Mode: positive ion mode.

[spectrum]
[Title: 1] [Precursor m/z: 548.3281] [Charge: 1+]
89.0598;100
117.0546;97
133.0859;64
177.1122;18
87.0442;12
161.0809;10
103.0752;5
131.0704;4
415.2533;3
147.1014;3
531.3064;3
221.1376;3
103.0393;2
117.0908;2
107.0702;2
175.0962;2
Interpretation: Likely COC(=O)COCCOCCOCCOCCOCCOCCOCCOCCOCCOCCO (C23H46O13, [M+NH4]+). RT = 298 s.
Assigned peaks: 87.0442 C4H7O2+; 89.0598 C4H9O2+ from *CCOCCO; 103.0752 C5H11O2+; 117.0546 C5H9O3+; 131.0704 C6H11O3+; 133.0859 C6H13O3+ from *CCOCCOCCO; 161.0809 C7H13O4+; 177.1122 C8H17O4+ from *CCOCCOCCOCCO
Chance of each structure for C23H46O13 [M+NH4]+: COC(=O)COCCOCCOCCOCCOCCOCCOCCOCCOCCOCCO 0.73; O=C(O)CCOCCOCCOCCOCCOCCOCCOCCOCCOCCOCCO 0.04; other 0.23

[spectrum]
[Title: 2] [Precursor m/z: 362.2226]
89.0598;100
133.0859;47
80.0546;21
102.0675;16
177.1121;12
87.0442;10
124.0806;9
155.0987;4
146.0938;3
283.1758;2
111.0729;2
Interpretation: Small ions: 133.0859 C6H13O3+, 89.0598 C4H9O2+, 87.0442 C4H7O2+. RT = 300 s

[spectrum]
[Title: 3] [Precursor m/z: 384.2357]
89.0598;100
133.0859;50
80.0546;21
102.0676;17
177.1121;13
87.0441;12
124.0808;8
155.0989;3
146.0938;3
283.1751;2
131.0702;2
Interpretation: Small ions: 133.0859 C6H13O3+, 89.0598 C4H9O2+, 87.0441 C4H7O2+. RT = 306 s

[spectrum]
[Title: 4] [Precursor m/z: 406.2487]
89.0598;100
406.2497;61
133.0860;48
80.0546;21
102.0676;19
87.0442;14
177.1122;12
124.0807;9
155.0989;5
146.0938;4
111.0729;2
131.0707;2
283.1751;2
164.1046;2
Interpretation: Small ions: 133.0860 C6H13O3+, 89.0598 C4H9O2+, 87.0442 C4H7O2+. RT = 312 s

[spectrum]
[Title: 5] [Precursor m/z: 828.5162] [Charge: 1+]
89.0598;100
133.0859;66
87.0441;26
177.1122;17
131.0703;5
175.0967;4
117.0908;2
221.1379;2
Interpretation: Likely OCCOCCOCCOCCOCCOCCOCCOCCOCCOCCOCCOCCOCCOCCOCCOCCOCCOCCO (C36H74O19, [M+NH4]+). Class: Organooxygen compounds. RT = 314 s.
Assigned peaks: 87.0441 C4H7O2+; 89.0598 C4H9O2+ from *CCOCCO; 131.0703 C6H11O3+; 133.0859 C6H13O3+ from *CCOCCOCCO; 177.1122 C8H17O4+ from *CCOCCOCCOCCO
Chance of each structure for C36H74O19 [M+NH4]+: OCCOCCOCCOCCOCCOCCOCCOCCOCCOCCOCCOCCOCCOCCOCCOCCOCCOCCO 0.70; other 0.30

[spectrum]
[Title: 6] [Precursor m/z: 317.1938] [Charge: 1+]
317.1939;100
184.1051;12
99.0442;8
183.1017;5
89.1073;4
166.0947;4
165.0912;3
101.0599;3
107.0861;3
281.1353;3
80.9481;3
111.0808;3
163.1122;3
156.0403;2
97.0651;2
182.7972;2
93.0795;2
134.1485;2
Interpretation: Small ions: 163.1122 C11H15O+, 111.0808 C7H11O+, 107.0861 C8H11+, 101.0599 C5H9O2+, 99.0442 C5H7O2+, 97.0651 C6H9O+, 89.1073 C4H13N2+. RT = 316 s

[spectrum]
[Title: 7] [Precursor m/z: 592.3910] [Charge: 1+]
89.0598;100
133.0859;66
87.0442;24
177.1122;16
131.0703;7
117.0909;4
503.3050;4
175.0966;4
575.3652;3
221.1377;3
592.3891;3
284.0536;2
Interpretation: Tentatively OCCOCCOCCOCCOCCOCCCCOCCOCCOCCOCCOCCOCCO or a related isomer (C26H54O13, [M+NH4]+). Class: Organooxygen compounds. RT = 316 s.
Assigned peaks: 87.0442 C4H7O2+; 89.0598 C4H9O2+; 117.0909 C6H13O2+; 131.0703 C6H11O3+; 133.0859 C6H13O3+; 177.1122 C8H17O4+; 503.3050 C22H47O12+ (C4H11NO lost); 592.3891 C26H58NO13+ (precursor)
Chance of each structure for C26H54O13 [M+NH4]+: CCOCCOCCOCCOCCOCCOCCOCCOCCOCCOCCOCCOCCO 0.30; OCCOCCOCCOCCOCCOCCCCOCCOCCOCCOCCOCCOCCO 0.05; other 0.65

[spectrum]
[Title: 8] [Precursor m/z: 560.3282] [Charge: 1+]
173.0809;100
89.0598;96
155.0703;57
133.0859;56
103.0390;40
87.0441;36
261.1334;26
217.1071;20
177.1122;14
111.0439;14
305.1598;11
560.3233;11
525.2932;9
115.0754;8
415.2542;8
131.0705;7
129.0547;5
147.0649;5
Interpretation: Tentatively O=C(O)CCCCC(=O)OCCOCCOCCOCCOCCOCCOCCOCCOCCO or a related isomer (C24H46O13, [M+NH4]+). RT = 318 s.
Assigned peaks: 87.0441 C4H7O2+; 89.0598 C4H9O2+; 103.0390 C4H7O3+; 111.0439 C6H7O2+; 115.0754 C6H11O2+; 129.0547 C6H9O3+; 131.0705 C6H11O3+; 133.0859 C6H13O3+; 147.0649 C6H11O4+; 155.0703 C8H11O3+; 173.0809 C8H13O4+; 177.1122 C8H17O4+; 217.1071 C10H17O5+; 261.1334 C12H21O6+; 305.1598 C14H25O7+; 415.2542 C18H39O10+ (C6H11NO3 lost); 560.3233 C24H50NO13+ (precursor)
Chance of each structure for C24H46O13 [M+NH4]+: O=C(O)CCCCC(=O)OCCOCCOCCOCCOCCOCCOCCOCCOCCO 0.41; other 0.59

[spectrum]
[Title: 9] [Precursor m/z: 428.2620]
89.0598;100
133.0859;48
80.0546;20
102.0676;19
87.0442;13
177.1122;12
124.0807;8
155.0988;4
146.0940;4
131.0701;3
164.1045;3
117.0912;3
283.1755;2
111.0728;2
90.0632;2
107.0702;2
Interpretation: Small ions: 133.0859 C6H13O3+, 89.0598 C4H9O2+, 87.0442 C4H7O2+. Ranked ion formulas (unconfirmed): C20H39NNaO7+ 0.46. RT = 318 s

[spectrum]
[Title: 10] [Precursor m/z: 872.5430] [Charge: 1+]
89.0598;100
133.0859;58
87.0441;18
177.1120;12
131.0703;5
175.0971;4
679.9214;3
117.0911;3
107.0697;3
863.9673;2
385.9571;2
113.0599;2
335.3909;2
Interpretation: Likely OCCOCCOCCOCCOCCOCCOCCOCCOCCOCCOCCOCCOCCOCCOCCOCCOCCOCCOCCO (C38H78O20, [M+NH4]+). RT = 320 s.
Assigned peaks: 87.0441 C4H7O2+; 89.0598 C4H9O2+ from *CCOCCO; 131.0703 C6H11O3+; 133.0859 C6H13O3+ from *CCOCCOCCO; 175.0971 C8H15O4+; 177.1120 C8H17O4+ from *CCOCCOCCOCCO
Chance of each structure for C38H78O20 [M+NH4]+: OCCOCCOCCOCCOCCOCCOCCOCCOCCOCCOCCOCCOCCOCCOCCOCCOCCOCCOCCO 0.73; other 0.27

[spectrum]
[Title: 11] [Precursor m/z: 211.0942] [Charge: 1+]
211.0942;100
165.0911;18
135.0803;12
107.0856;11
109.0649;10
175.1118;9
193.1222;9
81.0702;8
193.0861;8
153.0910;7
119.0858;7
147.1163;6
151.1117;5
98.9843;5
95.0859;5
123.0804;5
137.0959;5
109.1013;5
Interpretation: Ion formula probably C9H16NaO4+. May be an in-source fragment. RT = 321 s.
Assigned peaks: 81.0702 C6H9+ (C3H7NaO4 lost); 95.0859 C7H11+ (C2H5NaO4 lost); 107.0856 C8H11+ (CH5NaO4 lost); 109.0649 C7H9O+ (C2H7NaO3 lost); 109.1013 C8H13+ (CH3NaO4 lost); 119.0858 C9H11+ (H5NaO4 lost); 123.0804 C8H11O+ (CH5NaO3 lost); 135.0803 C9H11O+ (H5NaO3 lost); 137.0959 C9H13O+ (H3NaO3 lost); 153.0910 C9H13O2+ (H3NaO2 lost); 211.0942 C9H16NaO4+ (precursor)

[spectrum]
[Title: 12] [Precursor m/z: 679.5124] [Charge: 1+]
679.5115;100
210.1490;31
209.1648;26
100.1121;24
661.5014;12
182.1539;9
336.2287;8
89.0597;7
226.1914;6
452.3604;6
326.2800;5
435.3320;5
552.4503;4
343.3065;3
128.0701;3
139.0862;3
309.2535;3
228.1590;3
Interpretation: Tentatively O=C1CCCCC(=O)NCCCCCCNC(=O)CCCCC(=O)NCCCCCCNC(=O)CCCCC(=O)NCCCCCCN1 or a related isomer (C36H66N6O6, [M+H]+). RT = 328 s.
Assigned peaks: 100.1121 C6H14N+; 128.0701 C6H10NO2+; 139.0862 C7H11N2O+; 182.1539 C11H20NO+; 209.1648 C12H21N2O+; 210.1490 C12H20NO2+; 226.1914 C12H24N3O+; 228.1590 C12H22NO3+; 309.2535 C18H33N2O2+; 326.2800 C18H36N3O2+; 336.2287 C18H30N3O3+; 343.3065 C18H39N4O2+; 435.3320 C24H43N4O3+; 452.3604 C24H46N5O3+; 661.5014 C36H65N6O5+ (H2O lost); 679.5115 C36H67N6O6+ (precursor)
Chance of each structure for C36H66N6O6 [M+H]+: O=C1CCCCC(=O)NCCCCCCNC(=O)CCCCC(=O)NCCCCCCNC(=O)CCCCC(=O)NCCCCCCN1 0.35; other 0.65

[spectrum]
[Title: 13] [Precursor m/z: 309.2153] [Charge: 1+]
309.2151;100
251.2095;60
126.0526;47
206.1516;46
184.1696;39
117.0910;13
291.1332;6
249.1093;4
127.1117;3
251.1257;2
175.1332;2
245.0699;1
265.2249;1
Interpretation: Likely carboxymethyl-dimethyl-[3-(octanoylamino)propyl]azanium, CCCCCCCC(=O)NCCC[N+](C)(C)CC(=O)[O-] (C15H30N2O3, [M+Na]+). RT = 331 s.
Assigned peaks: 117.0910 C6H13O2+ (C9H17N2NaO lost); 126.0526 C4H9NNaO2+ (C11H21NO lost); 127.1117 C8H15O+ from *C(=O)CCCCCCC; 184.1696 C11H22NO+ from *CCCNC(=O)CCCCCCC; 206.1516 C11H21NNaO+ (C4H9NO2 lost); 251.2095 C13H28N2NaO+ from *[N+](C)(C)CCCNC(=O)CCCCCCC; 309.2151 C15H30N2NaO3+ (precursor)
Chance of each structure for C15H30N2O3 [M+Na]+: carboxymethyl-dimethyl-[3-(octanoylamino)propyl]azanium, CCCCCCCC(=O)NCCC[N+](C)(C)CC(=O)[O-] 0.70; other 0.30

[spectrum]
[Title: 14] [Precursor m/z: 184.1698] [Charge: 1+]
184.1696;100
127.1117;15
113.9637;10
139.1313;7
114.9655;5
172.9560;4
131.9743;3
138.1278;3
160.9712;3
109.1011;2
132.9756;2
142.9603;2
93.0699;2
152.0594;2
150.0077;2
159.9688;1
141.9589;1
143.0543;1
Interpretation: Ion C11H22NO+, likely [M+H]+ of C11H21NO; structure open. RT = 332 s

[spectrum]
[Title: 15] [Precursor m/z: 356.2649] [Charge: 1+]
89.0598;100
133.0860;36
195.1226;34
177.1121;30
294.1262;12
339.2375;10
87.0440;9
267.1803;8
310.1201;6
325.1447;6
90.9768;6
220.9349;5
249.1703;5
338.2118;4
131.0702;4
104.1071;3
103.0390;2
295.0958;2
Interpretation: Ion formula probably C16H38NO7+. RT = 333 s.
Assigned peaks: 87.0440 C4H7O2+; 89.0598 C4H9O2+; 131.0702 C6H11O3+; 133.0860 C6H13O3+; 177.1121 C8H17O4+ (C8H21NO3 lost); 195.1226 C8H19O5+ (C8H19NO2 lost); 267.1803 C12H27O6+ (C4H11NO lost); 339.2375 C16H35O7+ (NH3 lost)
Chance of each structure for C16H34O7 [M+NH4]+: CCCCOCCOCCOCCOCCOCCOCCO 0.09; OCCOCCOCCCCOCCCCOCCOCCO 0.05; other 0.86

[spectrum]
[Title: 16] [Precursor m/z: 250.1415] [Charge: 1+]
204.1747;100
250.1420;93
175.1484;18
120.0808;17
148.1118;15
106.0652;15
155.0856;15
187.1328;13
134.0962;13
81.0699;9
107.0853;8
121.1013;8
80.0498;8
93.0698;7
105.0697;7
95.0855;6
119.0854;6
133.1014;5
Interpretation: Ion formula C12H21NNaO3+; adduct and structure open. This ion alone may not settle the call. RT = 336 s

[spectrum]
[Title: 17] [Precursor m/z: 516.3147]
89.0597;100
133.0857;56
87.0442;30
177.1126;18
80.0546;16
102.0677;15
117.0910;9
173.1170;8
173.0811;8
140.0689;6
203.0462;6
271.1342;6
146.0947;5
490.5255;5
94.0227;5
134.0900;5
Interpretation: Small ions: 133.0857 C6H13O3+, 117.0910 C6H13O2+, 89.0597 C4H9O2+, 87.0442 C4H7O2+. Ranked ion formulas (unconfirmed): C24H47NNaO9+ 0.42. RT = 340 s

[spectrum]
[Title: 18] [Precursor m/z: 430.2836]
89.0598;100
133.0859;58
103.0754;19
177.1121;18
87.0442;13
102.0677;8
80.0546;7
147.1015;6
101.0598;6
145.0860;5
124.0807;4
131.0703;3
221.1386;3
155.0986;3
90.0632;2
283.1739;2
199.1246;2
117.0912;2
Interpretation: Small ions: 147.1015 C7H15O3+, 133.0859 C6H13O3+, 103.0754 C5H11O2+, 101.0598 C5H9O2+, 89.0598 C4H9O2+, 87.0442 C4H7O2+. RT = 340 s

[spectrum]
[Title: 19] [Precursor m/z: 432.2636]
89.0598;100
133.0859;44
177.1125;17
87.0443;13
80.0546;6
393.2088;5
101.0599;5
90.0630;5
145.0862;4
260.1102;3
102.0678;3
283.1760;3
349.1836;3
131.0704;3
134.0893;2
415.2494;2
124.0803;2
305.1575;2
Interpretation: Small ions: 133.0859 C6H13O3+, 101.0599 C5H9O2+, 89.0598 C4H9O2+, 87.0443 C4H7O2+. RT = 342 s

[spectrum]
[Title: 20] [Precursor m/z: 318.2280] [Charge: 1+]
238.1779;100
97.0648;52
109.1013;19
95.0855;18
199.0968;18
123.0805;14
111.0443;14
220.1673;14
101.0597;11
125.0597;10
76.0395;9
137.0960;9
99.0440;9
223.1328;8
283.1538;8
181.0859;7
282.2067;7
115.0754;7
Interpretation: Small ions: 115.0754 C6H11O2+, 111.0443 C6H7O2+, 109.1013 C8H13+, 101.0597 C5H9O2+, 99.0440 C5H7O2+, 97.0648 C6H9O+, 95.0855 C7H11+, 76.0395 C2H6NO2+. RT = 342 s

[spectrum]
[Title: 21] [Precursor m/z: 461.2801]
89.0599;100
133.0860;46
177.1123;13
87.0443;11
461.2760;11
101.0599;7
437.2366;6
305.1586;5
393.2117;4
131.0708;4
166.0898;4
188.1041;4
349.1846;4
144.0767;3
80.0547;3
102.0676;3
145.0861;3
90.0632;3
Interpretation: Small ions: 133.0860 C6H13O3+, 101.0599 C5H9O2+, 89.0599 C4H9O2+, 87.0443 C4H7O2+. RT = 349 s

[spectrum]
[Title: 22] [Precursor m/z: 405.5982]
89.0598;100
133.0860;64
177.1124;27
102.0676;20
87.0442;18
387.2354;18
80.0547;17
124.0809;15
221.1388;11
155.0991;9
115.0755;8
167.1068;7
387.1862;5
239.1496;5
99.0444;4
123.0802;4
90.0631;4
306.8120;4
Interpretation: Small ions: 133.0860 C6H13O3+, 115.0755 C6H11O2+, 89.0598 C4H9O2+, 87.0442 C4H7O2+. RT = 352 s

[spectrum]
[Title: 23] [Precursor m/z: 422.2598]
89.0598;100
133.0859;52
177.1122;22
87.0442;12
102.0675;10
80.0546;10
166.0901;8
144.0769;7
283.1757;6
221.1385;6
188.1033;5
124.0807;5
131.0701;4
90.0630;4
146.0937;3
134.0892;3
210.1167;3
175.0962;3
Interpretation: Small ions: 144.0769 C5H10N3O2+, 133.0859 C6H13O3+, 89.0598 C4H9O2+, 87.0442 C4H7O2+. RT = 355 s

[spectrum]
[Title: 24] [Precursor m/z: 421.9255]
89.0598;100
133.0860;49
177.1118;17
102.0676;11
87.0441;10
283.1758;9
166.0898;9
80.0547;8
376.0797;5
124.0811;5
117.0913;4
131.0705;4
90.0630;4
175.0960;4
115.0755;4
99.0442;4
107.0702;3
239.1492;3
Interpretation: Small ions: 133.0860 C6H13O3+, 89.0598 C4H9O2+, 87.0441 C4H7O2+. RT = 356 s

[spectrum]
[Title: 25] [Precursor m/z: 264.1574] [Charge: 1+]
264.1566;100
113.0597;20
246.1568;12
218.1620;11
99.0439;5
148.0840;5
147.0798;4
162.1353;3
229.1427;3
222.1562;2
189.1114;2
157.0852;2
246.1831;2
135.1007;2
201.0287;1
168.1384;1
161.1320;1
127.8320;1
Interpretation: Ion formula C13H23NNaO3+; adduct and structure open. This ion alone may not settle the call. RT = 358 s

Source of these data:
Mass spectrometer: Q Exactive
Sample metadata: run type: blank
Study: DOM - Patagonia Fjord
MassIVE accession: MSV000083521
